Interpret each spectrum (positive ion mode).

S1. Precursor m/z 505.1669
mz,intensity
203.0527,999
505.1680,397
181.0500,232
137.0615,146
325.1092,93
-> Tentatively Hovetrichoside A, COc1cc(C(CO)C(OC2OC(CO)C(O)C(O)C2O)c2ccc(O)c(OC)c2)ccc1O or a related isomer (C23H30O11, [M+Na]+). Elutes at 92 s.
Possible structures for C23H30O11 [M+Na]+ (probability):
  Hovetrichoside A, COc1cc(C(CO)C(OC2OC(CO)C(O)C(O)C2O)c2ccc(O)c(OC)c2)ccc1O (60%)
  other (40%)

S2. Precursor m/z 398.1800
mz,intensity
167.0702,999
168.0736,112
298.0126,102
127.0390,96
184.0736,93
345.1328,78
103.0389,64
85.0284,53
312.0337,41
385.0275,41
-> Likely formula C19H24O8 ([M+NH4]+, ion C19H28NO8+). Elutes at 94 s.
Possible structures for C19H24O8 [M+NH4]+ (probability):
  1,2-bis(4-hydroxy-3,5-dimethoxyphenyl)propane-1,3-diol, COc1cc(C(O)C(CO)c2cc(OC)c(O)c(OC)c2)cc(OC)c1O (15%)
  COc1cc(CO)ccc1OC(CO)C(O)c1cc(OC)c(O)c(OC)c1 (4%)
  other (81%)

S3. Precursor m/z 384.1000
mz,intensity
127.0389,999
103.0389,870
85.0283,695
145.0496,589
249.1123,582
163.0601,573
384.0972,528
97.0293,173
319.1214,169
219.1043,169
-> Fragments with one fitting formula: 103.0389 C4H7O3+, 97.0293 C5H5O2+, 85.0283 C4H5O2+. Formula: undetermined. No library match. Elutes at 96 s.

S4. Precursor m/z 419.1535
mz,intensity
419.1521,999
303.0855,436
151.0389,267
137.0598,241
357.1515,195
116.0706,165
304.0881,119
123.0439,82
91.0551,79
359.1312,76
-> Losses from the precursor: C2H4O2 to 359.1312. Ion formula probably C16H28NaO11+. Elutes at 96 s.

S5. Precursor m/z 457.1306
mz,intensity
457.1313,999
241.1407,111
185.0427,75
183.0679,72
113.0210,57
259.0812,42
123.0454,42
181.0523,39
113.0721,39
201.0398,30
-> Ion formula probably C18H26NaO12+. Elutes at 96 s.

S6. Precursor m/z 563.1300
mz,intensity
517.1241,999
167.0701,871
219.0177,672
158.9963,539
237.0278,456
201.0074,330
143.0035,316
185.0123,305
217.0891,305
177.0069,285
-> Losses from the precursor: CH2O2 to 517.1241. Formula: undetermined. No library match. Elutes at 101 s.

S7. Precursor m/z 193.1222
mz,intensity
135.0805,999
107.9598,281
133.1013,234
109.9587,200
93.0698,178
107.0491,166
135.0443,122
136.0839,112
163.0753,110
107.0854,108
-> Losses from the precursor: C2H4O2 to 133.1013. Likely formula C12H16O2 ([M+H]+, ion C12H17O2+). Elutes at 105 s.

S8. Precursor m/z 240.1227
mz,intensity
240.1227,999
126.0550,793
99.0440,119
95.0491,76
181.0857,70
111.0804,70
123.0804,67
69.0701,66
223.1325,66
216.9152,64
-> Ion formula probably C12H18NO4+. Elutes at 111 s.

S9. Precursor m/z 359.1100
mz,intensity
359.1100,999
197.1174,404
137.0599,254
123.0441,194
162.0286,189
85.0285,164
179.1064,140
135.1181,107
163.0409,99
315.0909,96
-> Ion formula probably C19H19O7+. This scan alone may not settle the call. Elutes at 112 s.

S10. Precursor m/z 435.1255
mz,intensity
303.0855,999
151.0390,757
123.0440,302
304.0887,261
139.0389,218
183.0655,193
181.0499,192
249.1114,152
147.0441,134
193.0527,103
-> Losses from the precursor: C5H8O4 to 303.0855. Likely formula C21H22O10 ([M+H]+, ion C21H23O10+). Elutes at 112 s.
Possible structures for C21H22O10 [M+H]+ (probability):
  OCC1OC2(Cc3c(cc(O)c4c3OC(c3ccc(O)c(O)c3)C(O)C4)O2)C(O)C1O (10%)
  Oc1ccc(C2Oc3c(c(O)cc4c3CC3(OCC(O)C(O)C3O)O4)CC2O)cc1O (8%)
  other (82%)

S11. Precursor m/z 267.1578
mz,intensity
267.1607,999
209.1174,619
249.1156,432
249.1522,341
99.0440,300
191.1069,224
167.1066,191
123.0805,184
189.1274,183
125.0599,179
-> Ion formula probably C15H23O4+. This scan alone may not settle the call. Elutes at 112 s.

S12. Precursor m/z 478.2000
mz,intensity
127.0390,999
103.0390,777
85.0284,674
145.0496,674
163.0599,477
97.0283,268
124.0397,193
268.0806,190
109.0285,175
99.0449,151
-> Fragments with one fitting formula: 124.0397 C6H6NO2+, 103.0390 C4H7O3+, 99.0449 C5H7O2+, 85.0284 C4H5O2+. Formula: undetermined. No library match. Elutes at 113 s.

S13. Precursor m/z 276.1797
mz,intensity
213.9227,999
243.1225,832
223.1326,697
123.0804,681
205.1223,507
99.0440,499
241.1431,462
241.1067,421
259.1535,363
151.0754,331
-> Losses from the precursor: NH3 to 259.1535, H2O + NH3 to 241.1431. Ion formula C13H26NO5+; adduct and structure open. Elutes at 113 s.

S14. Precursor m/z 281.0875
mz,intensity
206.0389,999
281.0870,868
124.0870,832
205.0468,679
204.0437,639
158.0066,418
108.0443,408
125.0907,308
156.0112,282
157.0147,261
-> Formula: undetermined. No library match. Elutes at 115 s.

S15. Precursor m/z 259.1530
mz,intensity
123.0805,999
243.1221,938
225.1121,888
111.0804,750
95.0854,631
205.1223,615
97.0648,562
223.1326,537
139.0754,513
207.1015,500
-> Losses from the precursor: 2 H2O to 223.1326, 3 H2O to 205.1223. Likely formula C13H22O5 ([M+H]+, ion C13H23O5+). Elutes at 116 s.

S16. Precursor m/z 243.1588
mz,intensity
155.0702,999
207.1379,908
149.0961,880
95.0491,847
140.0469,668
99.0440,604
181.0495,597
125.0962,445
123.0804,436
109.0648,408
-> Losses from the precursor: 2 H2O to 207.1379. Likely formula C13H22O4 ([M+H]+, ion C13H23O4+). Elutes at 116 s.

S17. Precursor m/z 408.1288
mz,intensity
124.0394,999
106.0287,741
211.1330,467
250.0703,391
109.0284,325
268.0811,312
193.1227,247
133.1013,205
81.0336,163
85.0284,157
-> Likely formula C19H21NO9 ([M+H]+, ion C19H22NO9+). Class: Organooxygen compounds. Elutes at 117 s.

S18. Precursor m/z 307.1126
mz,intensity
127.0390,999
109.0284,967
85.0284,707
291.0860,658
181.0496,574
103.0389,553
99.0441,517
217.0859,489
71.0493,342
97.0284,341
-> Fragments with one fitting formula: 103.0389 C4H7O3+, 85.0284 C4H5O2+. Formula: undetermined. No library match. Elutes at 117 s.

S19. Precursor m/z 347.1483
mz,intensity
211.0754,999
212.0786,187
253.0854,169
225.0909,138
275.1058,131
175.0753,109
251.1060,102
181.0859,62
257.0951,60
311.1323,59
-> Tentatively Oc1ccc2cc1-c1cc(ccc1O)CC(O)C(O)CC(O)C(O)C2 or a related isomer (C19H22O6, [M+H]+). Elutes at 118 s.
Possible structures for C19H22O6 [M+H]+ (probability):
  Oc1ccc2cc1-c1cc(ccc1O)CC(O)C(O)CC(O)C(O)C2 (35%)
  Oc1ccc2cc1-c1cc(ccc1O)CC(O)C(O)C(O)CC(O)C2 (11%)
  other (54%)

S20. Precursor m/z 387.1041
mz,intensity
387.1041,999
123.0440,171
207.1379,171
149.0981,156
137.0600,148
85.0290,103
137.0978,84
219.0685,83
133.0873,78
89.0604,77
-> Ion formula probably C18H20NaO8+. Another ion of the same compound would help confirm this. Elutes at 122 s.

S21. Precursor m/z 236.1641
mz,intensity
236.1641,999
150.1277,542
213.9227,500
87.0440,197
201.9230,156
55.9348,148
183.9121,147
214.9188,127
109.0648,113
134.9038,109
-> Ion formula C14H22NO2+; adduct and structure open. Elutes at 122 s.

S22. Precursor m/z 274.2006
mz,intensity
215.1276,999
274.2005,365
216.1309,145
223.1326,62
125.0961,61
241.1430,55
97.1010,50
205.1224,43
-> Losses from the precursor: C3H9N to 215.1276. Likely formula C14H28NO4 ([M]+, ion C14H28NO4+). Elutes at 123 s.
Possible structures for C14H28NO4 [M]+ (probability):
  2-(8-carboxyoctanoyloxy)ethyl-trimethylazanium, C[N+](C)(C)CCOC(=O)CCCCCCCC(=O)O (in silico) (11%)
  other (89%)

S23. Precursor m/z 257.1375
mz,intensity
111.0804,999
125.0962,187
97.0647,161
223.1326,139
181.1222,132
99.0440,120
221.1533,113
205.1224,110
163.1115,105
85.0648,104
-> Losses from the precursor: C6H10O4 to 111.0804. Candidate ion formulas, none certain: C13H21O5+, score 0.87. The first would be C13H20O5 as [M+H]+. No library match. Elutes at 124 s.

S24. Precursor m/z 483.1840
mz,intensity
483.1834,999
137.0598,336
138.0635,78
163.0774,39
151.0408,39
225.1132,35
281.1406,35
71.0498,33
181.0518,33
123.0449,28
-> Fragments with one fitting formula: 123.0449 C7H7O2+, 71.0498 C4H7O+. Formula: undetermined. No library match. Elutes at 124 s.

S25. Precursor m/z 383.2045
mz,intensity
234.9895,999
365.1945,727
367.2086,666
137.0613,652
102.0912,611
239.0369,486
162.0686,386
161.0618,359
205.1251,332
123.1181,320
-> Losses from the precursor: H2O to 365.1945. Formula: undetermined. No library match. Elutes at 125 s.

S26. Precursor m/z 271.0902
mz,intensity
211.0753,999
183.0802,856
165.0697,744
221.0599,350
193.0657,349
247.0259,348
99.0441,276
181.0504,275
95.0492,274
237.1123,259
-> Formula: undetermined. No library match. Elutes at 126 s.

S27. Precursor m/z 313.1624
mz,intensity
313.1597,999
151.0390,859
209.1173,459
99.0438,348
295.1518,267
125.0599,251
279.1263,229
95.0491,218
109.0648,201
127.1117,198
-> Losses from the precursor: H2O to 295.1518. Ion formula probably C14H26NaO6+. This spectrum alone may not be enough to confirm it. Elutes at 127 s.

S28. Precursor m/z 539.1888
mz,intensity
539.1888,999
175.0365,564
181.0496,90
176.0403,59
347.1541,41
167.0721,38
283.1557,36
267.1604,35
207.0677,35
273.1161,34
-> Tentatively COc1cc(C(O)C(CO)Oc2ccc(C(O)C(CO)c3ccc(O)c(OC)c3)cc2OC)ccc1O or a related isomer (C27H32O10, [M+Na]+). Class: Dibenzylbutane lignans. Another ion of the same compound would help confirm this. Elutes at 127 s.

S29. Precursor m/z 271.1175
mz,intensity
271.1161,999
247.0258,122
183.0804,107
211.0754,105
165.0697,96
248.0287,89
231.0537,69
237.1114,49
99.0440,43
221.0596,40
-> Formula: undetermined. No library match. Elutes at 127 s.

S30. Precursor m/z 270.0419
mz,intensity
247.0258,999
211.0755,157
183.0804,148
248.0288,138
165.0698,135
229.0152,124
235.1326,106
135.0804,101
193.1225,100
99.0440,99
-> Formula: undetermined. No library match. Elutes at 129 s.

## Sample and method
Organism or sample type: Homo sapiens
Acquired on: Q Exactive
Preparation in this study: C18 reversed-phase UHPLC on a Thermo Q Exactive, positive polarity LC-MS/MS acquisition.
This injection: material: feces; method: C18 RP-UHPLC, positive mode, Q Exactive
Dataset: ONR HumanStudy
Accession: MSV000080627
